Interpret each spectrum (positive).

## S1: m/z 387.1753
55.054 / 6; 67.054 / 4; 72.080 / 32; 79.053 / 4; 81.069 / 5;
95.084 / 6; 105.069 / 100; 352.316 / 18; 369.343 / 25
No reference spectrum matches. No confident formula. Fragments with one fitting formula: 72.080 C4H10N+, 55.054 C4H7+. Elutes at 6.1 min.

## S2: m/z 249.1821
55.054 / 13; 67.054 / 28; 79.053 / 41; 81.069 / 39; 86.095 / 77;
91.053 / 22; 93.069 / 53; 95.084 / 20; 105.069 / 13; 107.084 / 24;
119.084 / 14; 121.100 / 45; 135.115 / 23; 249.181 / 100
Best ion formula, uncertain: C11H25N2O4+. The call may need more than this one scan. Elutes at 6.1 min.

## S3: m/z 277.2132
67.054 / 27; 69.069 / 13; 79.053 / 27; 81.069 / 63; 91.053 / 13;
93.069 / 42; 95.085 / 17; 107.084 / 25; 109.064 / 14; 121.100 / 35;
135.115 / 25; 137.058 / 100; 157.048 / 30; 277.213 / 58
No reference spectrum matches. No confident formula. Fragments with one fitting formula: 69.069 C5H9+, 67.054 C5H7+. Elutes at 6.0 min.

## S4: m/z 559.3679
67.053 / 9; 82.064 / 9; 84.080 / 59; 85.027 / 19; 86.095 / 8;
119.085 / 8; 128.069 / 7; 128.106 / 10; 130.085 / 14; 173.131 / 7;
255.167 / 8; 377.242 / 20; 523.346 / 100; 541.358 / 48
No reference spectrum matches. No confident formula. Neutral losses: H2O to 541.358, 2 H2O to 523.346. Fragments with one fitting formula: 67.053 C5H7+. Elutes at 6.0 min.

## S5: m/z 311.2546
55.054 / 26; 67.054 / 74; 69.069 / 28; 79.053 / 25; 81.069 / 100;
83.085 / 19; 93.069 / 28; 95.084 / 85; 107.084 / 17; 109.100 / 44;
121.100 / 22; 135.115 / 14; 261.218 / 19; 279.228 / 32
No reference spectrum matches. No confident formula. Neutral losses: CH4O to 279.228. Fragments with one fitting formula: 83.085 C6H11+, 69.069 C5H9+, 67.054 C5H7+, 55.054 C4H7+. Elutes at 6.1 min.

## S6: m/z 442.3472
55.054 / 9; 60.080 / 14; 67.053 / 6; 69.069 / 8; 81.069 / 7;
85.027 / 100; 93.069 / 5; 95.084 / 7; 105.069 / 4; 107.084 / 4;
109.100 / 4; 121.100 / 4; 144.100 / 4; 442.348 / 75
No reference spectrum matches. No confident formula. Fragments with one fitting formula: 69.069 C5H9+, 67.053 C5H7+, 60.080 C3H10N+, 55.054 C4H7+. Elutes at 6.0 min.

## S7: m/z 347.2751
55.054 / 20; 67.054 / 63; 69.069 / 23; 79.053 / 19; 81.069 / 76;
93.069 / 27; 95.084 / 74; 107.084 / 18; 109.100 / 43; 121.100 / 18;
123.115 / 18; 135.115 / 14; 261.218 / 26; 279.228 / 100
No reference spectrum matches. No confident formula. Fragments with one fitting formula: 69.069 C5H9+, 67.054 C5H7+, 55.054 C4H7+. Elutes at 6.1 min.

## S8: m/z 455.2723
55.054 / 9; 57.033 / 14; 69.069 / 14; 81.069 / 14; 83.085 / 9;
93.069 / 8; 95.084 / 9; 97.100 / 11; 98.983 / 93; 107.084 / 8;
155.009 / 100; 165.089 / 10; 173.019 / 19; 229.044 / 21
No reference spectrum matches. No confident formula. Fragments with one fitting formula: 81.069 C6H9+, 69.069 C5H9+, 57.033 C3H5O+, 55.054 C4H7+. Elutes at 6.0 min.

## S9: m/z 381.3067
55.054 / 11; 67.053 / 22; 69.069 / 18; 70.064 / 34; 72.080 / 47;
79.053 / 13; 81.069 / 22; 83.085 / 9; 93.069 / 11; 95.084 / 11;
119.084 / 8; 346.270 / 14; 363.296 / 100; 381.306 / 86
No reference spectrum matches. No confident formula. Neutral losses: H2O to 363.296, H2O + NH3 to 346.270. Fragments with one fitting formula: 72.080 C4H10N+, 70.064 C4H8N+, 69.069 C5H9+, 67.053 C5H7+, 55.054 C4H7+. Commonly read as 70.064 (proline immonium), though other structures fit. Elutes at 5.9 min.

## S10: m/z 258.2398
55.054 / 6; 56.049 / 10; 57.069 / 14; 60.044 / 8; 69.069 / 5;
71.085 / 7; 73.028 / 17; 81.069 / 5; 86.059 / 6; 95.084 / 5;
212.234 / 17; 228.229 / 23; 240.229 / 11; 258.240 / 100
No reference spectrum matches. No confident formula. Neutral losses: H2O to 240.229, CH2O to 228.229, CH2O2 to 212.234. Fragments with one fitting formula: 57.069 C4H9+, 56.049 C3H6N+, 55.054 C4H7+. Elutes at 6.0 min.

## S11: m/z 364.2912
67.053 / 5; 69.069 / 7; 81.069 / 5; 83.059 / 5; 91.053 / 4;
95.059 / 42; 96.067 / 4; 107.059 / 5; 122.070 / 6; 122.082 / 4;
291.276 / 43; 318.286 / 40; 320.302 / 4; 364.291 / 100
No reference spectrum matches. No confident formula. Neutral losses: CH2O2 to 318.286. Fragments with one fitting formula: 69.069 C5H9+, 67.053 C5H7+. Elutes at 6.0 min.

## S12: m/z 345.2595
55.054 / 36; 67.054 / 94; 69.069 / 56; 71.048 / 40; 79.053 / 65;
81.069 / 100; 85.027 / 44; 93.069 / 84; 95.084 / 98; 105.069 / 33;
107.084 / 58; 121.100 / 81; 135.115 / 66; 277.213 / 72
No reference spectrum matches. No confident formula. Fragments with one fitting formula: 85.027 C4H5O2+, 79.053 C6H7+, 69.069 C5H9+, 67.054 C5H7+, 55.054 C4H7+. Elutes at 6.0 min.

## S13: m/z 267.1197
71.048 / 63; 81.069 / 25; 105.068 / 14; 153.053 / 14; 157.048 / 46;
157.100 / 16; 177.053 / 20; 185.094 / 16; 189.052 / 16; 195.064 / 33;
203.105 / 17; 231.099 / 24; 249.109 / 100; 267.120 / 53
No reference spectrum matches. Ranked ion formulas (unconfirmed): C12H20NaO5+ 0.40. Neutral losses: H2O to 249.109, 2 H2O to 231.099. Elutes at 6.0 min.

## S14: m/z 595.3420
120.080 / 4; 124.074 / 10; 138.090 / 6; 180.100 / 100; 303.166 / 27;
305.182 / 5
Best ion formula, uncertain: C33H45N4O6+. What was isolated is the M+2 isotope of that ion. Elutes at 6.0 min.

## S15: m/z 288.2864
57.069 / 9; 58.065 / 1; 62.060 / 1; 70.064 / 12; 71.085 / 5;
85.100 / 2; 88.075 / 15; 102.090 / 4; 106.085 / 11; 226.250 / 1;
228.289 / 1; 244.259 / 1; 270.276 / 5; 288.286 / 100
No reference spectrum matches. No confident formula. Neutral losses: H2O to 270.276. Fragments with one fitting formula: 71.085 C5H11+, 70.064 C4H8N+, 57.069 C4H9+. Commonly read as 70.064 (proline immonium), though other structures fit. Elutes at 6.1 min.

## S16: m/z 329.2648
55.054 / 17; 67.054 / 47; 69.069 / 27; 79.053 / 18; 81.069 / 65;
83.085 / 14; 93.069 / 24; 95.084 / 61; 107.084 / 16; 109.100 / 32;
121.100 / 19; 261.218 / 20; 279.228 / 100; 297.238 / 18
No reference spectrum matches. No confident formula. Neutral losses: CH4O to 297.238. Fragments with one fitting formula: 69.069 C5H9+, 67.054 C5H7+, 55.054 C4H7+. Elutes at 6.1 min.

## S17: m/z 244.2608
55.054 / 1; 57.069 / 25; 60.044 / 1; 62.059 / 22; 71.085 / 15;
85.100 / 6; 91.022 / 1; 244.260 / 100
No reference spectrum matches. No confident formula. Fragments with one fitting formula: 85.100 C6H13+, 71.085 C5H11+. Elutes at 6.0 min.

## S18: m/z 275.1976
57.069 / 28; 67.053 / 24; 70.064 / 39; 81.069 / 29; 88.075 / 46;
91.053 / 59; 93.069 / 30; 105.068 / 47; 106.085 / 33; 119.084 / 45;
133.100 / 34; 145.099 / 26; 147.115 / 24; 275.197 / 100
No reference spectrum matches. No confident formula. Fragments with one fitting formula: 70.064 C4H8N+, 67.053 C5H7+, 57.069 C4H9+. Commonly read as 70.064 (proline immonium), though other structures fit. Elutes at 6.0 min.

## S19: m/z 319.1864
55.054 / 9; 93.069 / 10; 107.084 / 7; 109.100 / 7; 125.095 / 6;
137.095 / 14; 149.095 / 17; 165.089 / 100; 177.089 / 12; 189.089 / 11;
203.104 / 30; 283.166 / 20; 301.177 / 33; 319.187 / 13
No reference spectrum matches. No confident formula. Neutral losses: H2O to 301.177, 2 H2O to 283.166. Fragments with one fitting formula: 55.054 C4H7+. Elutes at 6.0 min.

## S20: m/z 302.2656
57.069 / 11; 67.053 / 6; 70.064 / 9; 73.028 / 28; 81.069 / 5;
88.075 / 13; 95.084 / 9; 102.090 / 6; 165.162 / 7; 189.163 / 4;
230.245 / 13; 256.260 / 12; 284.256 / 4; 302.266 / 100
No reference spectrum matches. No confident formula. Neutral losses: CH2O2 to 256.260. Fragments with one fitting formula: 73.028 C3H5O2+, 70.064 C4H8N+, 67.053 C5H7+, 57.069 C4H9+. Commonly read as 70.064 (proline immonium), though other structures fit. Elutes at 6.0 min.

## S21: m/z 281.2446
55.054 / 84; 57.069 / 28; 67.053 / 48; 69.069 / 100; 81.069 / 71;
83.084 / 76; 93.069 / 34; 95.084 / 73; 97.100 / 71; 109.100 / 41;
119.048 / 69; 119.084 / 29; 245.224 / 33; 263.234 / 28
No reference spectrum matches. No confident formula. Neutral losses: H2O to 263.234, 2 H2O to 245.224. Fragments with one fitting formula: 69.069 C5H9+, 67.053 C5H7+, 57.069 C4H9+, 55.054 C4H7+. Elutes at 6.1 min.

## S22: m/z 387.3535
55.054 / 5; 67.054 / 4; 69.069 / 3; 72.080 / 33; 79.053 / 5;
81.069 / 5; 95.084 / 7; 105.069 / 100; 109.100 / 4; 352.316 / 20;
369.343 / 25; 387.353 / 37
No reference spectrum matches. No confident formula. Neutral losses: H2O to 369.343, H2O + NH3 to 352.316. Fragments with one fitting formula: 72.080 C4H10N+, 55.054 C4H7+. Elutes at 6.1 min.

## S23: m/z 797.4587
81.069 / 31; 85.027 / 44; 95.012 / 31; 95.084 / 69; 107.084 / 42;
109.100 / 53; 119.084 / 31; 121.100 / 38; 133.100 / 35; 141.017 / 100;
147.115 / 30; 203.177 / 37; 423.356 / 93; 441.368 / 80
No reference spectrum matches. No confident formula. Fragments with one fitting formula: 85.027 C4H5O2+, 81.069 C6H9+. Elutes at 6.1 min.

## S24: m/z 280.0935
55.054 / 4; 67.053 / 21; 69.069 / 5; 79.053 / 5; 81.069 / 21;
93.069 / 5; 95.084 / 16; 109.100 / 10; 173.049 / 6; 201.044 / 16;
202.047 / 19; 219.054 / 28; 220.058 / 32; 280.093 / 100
Best ion formula, uncertain: C8H20NNaO6P+. The call may need more than this one scan. Elutes at 6.1 min.

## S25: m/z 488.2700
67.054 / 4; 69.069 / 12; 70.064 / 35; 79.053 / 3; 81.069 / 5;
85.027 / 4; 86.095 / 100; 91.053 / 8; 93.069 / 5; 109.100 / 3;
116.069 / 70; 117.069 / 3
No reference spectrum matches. No confident formula. Fragments with one fitting formula: 81.069 C6H9+, 70.064 C4H8N+, 69.069 C5H9+. Commonly read as 70.064 (proline immonium), though other structures fit. Elutes at 6.2 min.

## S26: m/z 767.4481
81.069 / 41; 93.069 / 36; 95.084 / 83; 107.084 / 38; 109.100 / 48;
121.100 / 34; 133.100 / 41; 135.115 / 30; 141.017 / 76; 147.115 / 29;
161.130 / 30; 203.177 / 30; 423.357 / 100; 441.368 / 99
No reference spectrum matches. No confident formula. Elutes at 6.1 min.

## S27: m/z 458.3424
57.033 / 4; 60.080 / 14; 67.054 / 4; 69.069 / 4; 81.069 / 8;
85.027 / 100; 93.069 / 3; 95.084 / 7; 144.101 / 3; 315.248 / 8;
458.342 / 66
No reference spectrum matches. No confident formula. Fragments with one fitting formula: 81.069 C6H9+, 60.080 C3H10N+. Elutes at 6.0 min.

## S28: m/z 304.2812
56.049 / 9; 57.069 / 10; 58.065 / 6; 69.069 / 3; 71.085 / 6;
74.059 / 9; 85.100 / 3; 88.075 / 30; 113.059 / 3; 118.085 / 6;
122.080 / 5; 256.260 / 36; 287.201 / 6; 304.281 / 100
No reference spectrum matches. No confident formula. Fragments with one fitting formula: 74.059 C3H8NO+, 71.085 C5H11+, 58.065 C3H8N+, 57.069 C4H9+, 56.049 C3H6N+. Elutes at 6.1 min.

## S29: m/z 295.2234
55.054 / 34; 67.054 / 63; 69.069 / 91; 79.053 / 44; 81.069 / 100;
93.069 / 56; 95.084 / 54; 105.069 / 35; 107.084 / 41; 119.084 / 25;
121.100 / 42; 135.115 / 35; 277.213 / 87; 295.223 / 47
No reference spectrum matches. No confident formula. Neutral losses: H2O to 277.213. Fragments with one fitting formula: 69.069 C5H9+, 67.054 C5H7+, 55.054 C4H7+. Elutes at 6.1 min.

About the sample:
Sample origin: Mus musculus
Mass spectrometer: Q Exactive
Study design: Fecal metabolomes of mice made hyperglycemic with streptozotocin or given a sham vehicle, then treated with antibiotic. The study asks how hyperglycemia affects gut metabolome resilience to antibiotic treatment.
Method: Q Exactive
Material: feces
Strain: C57BL/6J
Study: Hyperglycemic Gut Antibiotic Resilience
Keywords: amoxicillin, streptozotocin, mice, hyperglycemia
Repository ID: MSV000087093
